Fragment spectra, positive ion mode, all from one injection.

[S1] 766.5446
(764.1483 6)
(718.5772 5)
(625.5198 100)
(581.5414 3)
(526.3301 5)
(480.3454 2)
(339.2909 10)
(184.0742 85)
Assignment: Composition C43H77NO8P+; not identified further. It comes off at 389 s.

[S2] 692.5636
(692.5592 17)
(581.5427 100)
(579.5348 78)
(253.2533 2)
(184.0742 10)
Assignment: Reads as inorganic or metal-containing ion. It comes off at 380 s.

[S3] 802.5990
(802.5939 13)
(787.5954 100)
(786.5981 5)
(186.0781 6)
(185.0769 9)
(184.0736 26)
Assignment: Best ion formula, uncertain: C44H85NO9P+. Much of the strong signal is not assigned to this ion. It comes off at 384 s.

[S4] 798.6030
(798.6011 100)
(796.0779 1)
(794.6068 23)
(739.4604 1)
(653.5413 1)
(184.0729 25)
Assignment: Best ion formula, uncertain: C45H85NO8P+. Class: Glycerophospholipids. It comes off at 402 s.
Peaks: 798.6011 = C45H85NO8P+ precursor; 184.0729 = C9H12O4+•

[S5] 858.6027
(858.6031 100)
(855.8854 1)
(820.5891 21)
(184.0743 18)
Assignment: Best ion formula, uncertain: C50H85NO8P+. It comes off at 382 s.
Peaks: 858.6031 = C50H85NO8P+ precursor; 820.5891 = C47H83NO8P+ (C3H2 lost); 184.0743 = C5H15NO4P+

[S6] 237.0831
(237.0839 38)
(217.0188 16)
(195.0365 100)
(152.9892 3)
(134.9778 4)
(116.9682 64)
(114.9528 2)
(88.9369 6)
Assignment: Likely calcium adduct ion: CaC8H21O3S+. It comes off at 385 s.

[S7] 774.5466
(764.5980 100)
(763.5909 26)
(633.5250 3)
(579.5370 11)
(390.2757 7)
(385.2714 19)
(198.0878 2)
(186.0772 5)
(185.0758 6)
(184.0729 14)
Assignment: Composition C45H77NO7P+; not identified further. Much of the strong signal is not assigned to this ion. It comes off at 401 s.

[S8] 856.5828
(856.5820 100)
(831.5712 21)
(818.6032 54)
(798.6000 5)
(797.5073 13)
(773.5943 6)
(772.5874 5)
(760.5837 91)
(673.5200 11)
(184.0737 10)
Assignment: Best ion formula, uncertain: C48H84NNaO8P+. A better scan would help confirm this. It comes off at 396 s.

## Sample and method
Source: Mus musculus
Study design: Agouti mouse dams were fed control, Mediterranean or western diets before and during pregnancy and lactation. Plasma lipidomics of offspring at about 10 months of age tests whether prenatal diet changes lipid composition and metabolic risk.
Method: QTOF positive mode
Time: 10.4 months of age
Material: plasma
Treatment: control diet (maternal)
Dataset: Metabolomics Workbench ST000779 - GNPS - Lipidomics pilot project for mice exposure to bisphenol A and high fat diets
